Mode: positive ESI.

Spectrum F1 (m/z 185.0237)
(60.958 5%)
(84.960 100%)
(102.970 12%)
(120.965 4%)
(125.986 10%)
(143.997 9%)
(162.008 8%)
Probably not a sample metabolite as such: calcium adduct ion, CaC5H9N2O3+. RT 172 s.

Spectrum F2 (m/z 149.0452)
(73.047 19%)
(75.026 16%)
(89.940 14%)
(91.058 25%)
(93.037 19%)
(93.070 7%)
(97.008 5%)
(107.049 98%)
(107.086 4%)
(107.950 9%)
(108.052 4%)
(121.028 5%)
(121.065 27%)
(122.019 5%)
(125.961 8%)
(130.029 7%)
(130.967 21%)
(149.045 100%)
No formula scored well. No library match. RT 174 s.

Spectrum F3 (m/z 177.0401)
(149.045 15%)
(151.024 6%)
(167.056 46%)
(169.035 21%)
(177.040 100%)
Likely siloxane background ion. RT 175 s.

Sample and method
Instrument: Q Exactive
Sample metadata: material: Sigma chemical standard mixture; method: C18 reversed-phase UHPLC, Q Exactive, LC-MS/MS; run type: standard
Data set: ONR - Primary - Standards
Repository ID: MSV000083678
